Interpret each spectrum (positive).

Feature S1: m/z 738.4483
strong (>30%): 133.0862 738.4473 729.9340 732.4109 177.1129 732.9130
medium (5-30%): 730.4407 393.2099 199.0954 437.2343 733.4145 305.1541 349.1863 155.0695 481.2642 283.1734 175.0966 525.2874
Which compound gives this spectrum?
By mass alone: 133.0862 C6H13O3+. RT = 246 s

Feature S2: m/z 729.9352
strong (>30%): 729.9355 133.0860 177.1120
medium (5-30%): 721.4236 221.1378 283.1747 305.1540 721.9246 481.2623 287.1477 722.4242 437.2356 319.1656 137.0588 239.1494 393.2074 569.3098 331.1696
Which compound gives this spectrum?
By mass alone: 133.0860 C6H13O3+. RT = 247 s

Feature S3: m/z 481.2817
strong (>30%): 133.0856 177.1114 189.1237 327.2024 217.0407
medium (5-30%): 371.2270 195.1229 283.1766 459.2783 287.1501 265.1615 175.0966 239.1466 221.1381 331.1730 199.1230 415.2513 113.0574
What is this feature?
Unknown. RT = 249 s

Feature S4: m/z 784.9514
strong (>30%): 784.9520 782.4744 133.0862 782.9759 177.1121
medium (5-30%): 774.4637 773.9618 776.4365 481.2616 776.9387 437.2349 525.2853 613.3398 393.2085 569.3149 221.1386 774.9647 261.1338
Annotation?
By mass alone: 133.0862 C6H13O3+. RT = 249 s

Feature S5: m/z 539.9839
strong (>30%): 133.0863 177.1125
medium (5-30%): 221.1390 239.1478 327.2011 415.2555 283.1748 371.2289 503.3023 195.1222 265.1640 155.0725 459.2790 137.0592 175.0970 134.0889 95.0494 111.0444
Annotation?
By mass alone: 133.0863 C6H13O3+, 111.0444 C6H7O2+, 95.0494 C6H7O+. RT = 252 s

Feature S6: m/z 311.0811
strong (>30%): 311.0813 [C12H15N4O4S+ precursor] 156.0774 [C6H10N3O2+ (C6H5NO2S lost)]
medium (5-30%): 108.0445 [C6H6NO+] 156.0117 [C6H6NO2S+ (C6H9N3O2 lost)] 154.0603 [C6H8N3O2+ (C6H7NO2S lost)]
weak (<5%): 173.0586 245.1033 [C12H13N4O2+ (H2O2S lost)] 218.0217 [C6H8N3O4S+ (C6H7N lost)] 141.0517 157.0805 266.0814 230.0782 155.0687 127.0489 93.0535 157.0158 236.0361 126.0679
Which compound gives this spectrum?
[M+H]+ of C12H14N4O4S, probably Sulfadimethoxine, COc1cc(NS(=O)(=O)c2ccc(N)cc2)nc(OC)n1. RT = 256 s.
Candidates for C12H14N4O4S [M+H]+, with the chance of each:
77% Sulfadimethoxine, COc1cc(NS(=O)(=O)c2ccc(N)cc2)nc(OC)n1
9% sulphamoprine, COc1cc(OC)nc(NS(=O)(=O)c2ccc(N)cc2)n1
5% Sulfadoxine, COc1ncnc(NS(=O)(=O)c2ccc(N)cc2)c1OC
9% not listed

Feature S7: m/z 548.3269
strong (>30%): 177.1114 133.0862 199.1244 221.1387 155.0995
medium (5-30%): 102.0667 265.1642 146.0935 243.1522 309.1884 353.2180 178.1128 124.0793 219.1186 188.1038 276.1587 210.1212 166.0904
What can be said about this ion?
By mass alone: 133.0862 C6H13O3+. RT = 263 s

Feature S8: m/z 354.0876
strong (>30%): 354.0878 [C16H15F3N3OS+ precursor] 236.0349 119.0601 [C7H7N2+]
medium (5-30%): 321.1067 [C16H14F3N3O+•] 136.0745 204.0618 237.0379 238.0963
weak (<5%): 205.0686 [C12H13OS+ (C4H2F3N3 lost)] 238.0300 106.0653 236.0792 152.0167 122.0601 252.1109 222.0736 120.0629 320.1015
Annotation?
[M+H]+ of C16H14F3N3OS, probably Cc1c(OCC(F)(F)F)ccnc1CSc1nc2ccccc2[nH]1. Class: Benzimidazoles. RT = 263 s.
Candidates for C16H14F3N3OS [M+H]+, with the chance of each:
81% Cc1c(OCC(F)(F)F)ccnc1CSc1nc2ccccc2[nH]1
19% not listed

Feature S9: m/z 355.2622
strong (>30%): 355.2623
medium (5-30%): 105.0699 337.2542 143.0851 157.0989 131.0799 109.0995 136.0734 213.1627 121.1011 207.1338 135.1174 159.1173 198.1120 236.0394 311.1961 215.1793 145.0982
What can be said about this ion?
Composition C24H35O2+; not identified further. RT = 267 s

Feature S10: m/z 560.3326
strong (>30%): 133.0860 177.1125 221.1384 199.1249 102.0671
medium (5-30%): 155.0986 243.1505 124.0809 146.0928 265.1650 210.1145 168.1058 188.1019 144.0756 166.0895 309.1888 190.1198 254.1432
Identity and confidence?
By mass alone: 144.0756 C5H10N3O2+, 133.0860 C6H13O3+. RT = 271 s

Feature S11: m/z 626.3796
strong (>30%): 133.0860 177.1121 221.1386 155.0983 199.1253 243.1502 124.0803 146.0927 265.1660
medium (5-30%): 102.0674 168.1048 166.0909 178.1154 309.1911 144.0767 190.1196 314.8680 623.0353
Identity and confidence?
By mass alone: 133.0860 C6H13O3+. RT = 275 s

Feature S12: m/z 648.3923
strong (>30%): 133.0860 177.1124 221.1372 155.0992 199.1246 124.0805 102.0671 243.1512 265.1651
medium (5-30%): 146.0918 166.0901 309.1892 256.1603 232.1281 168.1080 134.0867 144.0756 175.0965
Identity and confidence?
By mass alone: 146.0918 C5H12N3O2+. RT = 277 s

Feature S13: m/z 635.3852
strong (>30%): 133.0862 [C6H13O3+] 177.1124 [C8H17O4+] 221.1386 [C10H21O5+] 199.1256 146.0937 168.1059
medium (5-30%): 124.0799 155.0999 102.0664 243.1499 265.1628 [C12H25O6+] 301.1556 190.1216 188.1062 210.1160 134.0893 166.0918 175.0973 [C8H15O4+]
What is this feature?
[M+H]+ of C28H58O15, probably HO-PEG14-OH, OCCOCCOCCOCCOCCOCCOCCOCCOCCOCCOCCOCCOCCOCCO. Class: Organooxygen compounds. RT = 282 s.
Candidates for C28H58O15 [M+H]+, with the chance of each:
74% HO-PEG14-OH, OCCOCCOCCOCCOCCOCCOCCOCCOCCOCCOCCOCCOCCOCCO
26% not listed

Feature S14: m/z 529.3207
strong (>30%): 133.0852 [C6H13O3+] 177.1112 [C8H17O4+] 221.1366 155.0986 146.0928
medium (5-30%): 168.1074 124.0799 102.0666 199.1249 309.1888 [C14H29O7+] 243.1515 265.1616 190.1189 178.1150 156.0756 371.2272 [C16H35O9+ (C8H14O3 lost)] 111.0714 353.2137
Best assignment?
Best ion formula, uncertain: C24H49O12+. This ion alone may not settle the call. RT = 286 s

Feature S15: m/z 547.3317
strong (>30%): 133.0855 [C6H13O3+] 177.1125 [C8H17O4+] 146.0927 102.0673 155.0985 124.0804 221.1376 [C10H21O5+]
medium (5-30%): 199.1246 168.1052 175.0953 [C8H15O4+] 131.0703 [C6H11O3+] 178.1128 415.2567 371.2247 117.0891 243.1508 161.1153 190.1199
Which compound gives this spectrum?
[M+H]+ of C24H50O13, probably dodecaethylene glycol, OCCOCCOCCOCCOCCOCCOCCOCCOCCOCCOCCOCCO. RT = 286 s.
Candidates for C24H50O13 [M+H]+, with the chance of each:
81% dodecaethylene glycol, OCCOCCOCCOCCOCCOCCOCCOCCOCCOCCOCCOCCO
19% not listed

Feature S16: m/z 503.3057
strong (>30%): 133.0858 [C6H13O3+] 177.1120 [C8H17O4+] 124.0797 102.0673 146.0931 221.1376 [C10H21O5+] 155.0981
medium (5-30%): 168.1058 199.1246 178.1146 190.1198 164.1053 134.0897 175.0966 [C8H15O4+] 265.1664 117.0896 371.2251 [C16H35O9+ (C6H12O3 lost)] 309.1894 [C14H29O7+ (C8H18O5 lost)]
Best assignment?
[M+H]+ of C22H46O12, probably undecaethylene glycol, OCCOCCOCCOCCOCCOCCOCCOCCOCCOCCOCCO. Class: Organooxygen compounds. RT = 289 s.
Candidates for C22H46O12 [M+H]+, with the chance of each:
79% undecaethylene glycol, OCCOCCOCCOCCOCCOCCOCCOCCOCCOCCOCCO
21% not listed

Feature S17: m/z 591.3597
strong (>30%): 177.1127 [C8H17O4+] 133.0865 [C6H13O3+] 146.0939 221.1389 [C10H21O5+] 124.0808 102.0675 155.0992
medium (5-30%): 168.1068 199.1263 190.1200 265.1650 [C12H25O6+] 243.1510 175.0966 [C8H15O4+] 178.1163 131.0701 [C6H11O3+] 117.0912 [C6H13O2+] 212.1337 134.0901
Annotation?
Tentatively HO-PEG13-OH, OCCOCCOCCOCCOCCOCCOCCOCCOCCOCCOCCOCCOCCO (C26H54O14, [M+H]+). RT = 290 s.
Candidates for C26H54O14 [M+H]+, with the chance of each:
59% HO-PEG13-OH, OCCOCCOCCOCCOCCOCCOCCOCCOCCOCCOCCOCCOCCO
41% not listed

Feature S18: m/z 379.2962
strong (>30%): 361.2858 [C22H37N2O2+ (H2O lost)] 379.2968 [C22H39N2O3+ precursor]
medium (5-30%): 362.2885 344.2581 [C22H34NO2+ (H2O + NH3 lost)] 147.0805 [C10H11O+] 151.0758 [C9H11O2+]
weak (<5%): 175.1133 161.0962 [C11H13O+] 163.0759 171.1163 290.2115 273.1847 255.1749 245.1899 149.0968 143.0852 363.2909 129.0711
Which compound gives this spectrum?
Likely formula C22H38N2O3 ([M+H]+, ion C22H39N2O3+). RT = 291 s

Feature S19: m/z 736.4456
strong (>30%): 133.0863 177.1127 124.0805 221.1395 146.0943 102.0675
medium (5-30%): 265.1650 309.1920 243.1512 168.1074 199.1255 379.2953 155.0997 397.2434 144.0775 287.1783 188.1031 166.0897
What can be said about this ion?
By mass alone: 133.0863 C6H13O3+. RT = 292 s

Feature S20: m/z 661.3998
strong (>30%): 133.0860 [C6H13O3+] 177.1129 [C8H17O4+] 221.1387 [C10H21O5+] 124.0807 102.0673 265.1652 [C12H25O6+] 155.0994
medium (5-30%): 243.1510 199.1257 168.1066 146.0941 190.1199 309.1910 [C14H29O7+] 212.1340 117.0907 [C6H13O2+] 175.0967 [C8H15O4+] 287.1760 353.2170 [C16H33O8+]
What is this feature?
Best ion formula, uncertain: C30H61O15+. This ion alone may not settle the call. RT = 292 s

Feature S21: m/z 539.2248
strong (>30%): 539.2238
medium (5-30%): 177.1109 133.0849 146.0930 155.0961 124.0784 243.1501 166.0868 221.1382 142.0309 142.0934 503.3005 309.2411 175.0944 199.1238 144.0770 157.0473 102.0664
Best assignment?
Composition C28H36NaO9+; not identified further. This ion alone may not settle the call. RT = 297 s

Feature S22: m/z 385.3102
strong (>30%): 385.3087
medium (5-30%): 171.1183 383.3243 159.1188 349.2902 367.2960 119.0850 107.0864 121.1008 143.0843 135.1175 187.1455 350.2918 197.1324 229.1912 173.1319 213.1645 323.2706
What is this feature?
Composition C26H41O2+; not identified further. A better scan would help confirm this. RT = 304 s

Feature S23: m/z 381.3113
strong (>30%): 363.3005 [C22H39N2O2+ (H2O lost)] 381.3107 [C22H41N2O3+ precursor]
medium (5-30%): 364.3030 163.0759 [C10H11O2+] 346.2738 [C22H36NO2+ (H2O + NH3 lost)] 151.0753 [C9H11O2+] 292.2263 [C18H30NO2+ (C4H11NO lost)] 275.1986 123.0800 [C8H11O+] 347.2770 135.0805 [C9H11O+] 165.0894 367.3301 365.3052 129.0708 161.0954 [C11H13O+] 247.2061 [C17H27O+ (C5H14N2O2 lost)] 149.0939
Identity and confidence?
Best ion formula, uncertain: C22H41N2O3+. RT = 306 s

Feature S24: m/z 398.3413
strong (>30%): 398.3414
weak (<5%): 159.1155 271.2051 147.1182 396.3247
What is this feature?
Composition C27H44NO+; not identified further. RT = 306 s

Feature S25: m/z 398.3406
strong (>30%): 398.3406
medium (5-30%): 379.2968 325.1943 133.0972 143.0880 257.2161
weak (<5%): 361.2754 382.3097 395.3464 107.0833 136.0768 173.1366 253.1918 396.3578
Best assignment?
Composition C27H44NO+; not identified further. A better scan would help confirm this. RT = 307 s

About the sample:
Organism or sample type: Homo sapiens
Acquired on: maXis
Study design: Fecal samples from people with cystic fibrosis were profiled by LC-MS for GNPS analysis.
Sample: material: feces; clinical group: cystic fibrosis
Data set: CF Fecal study
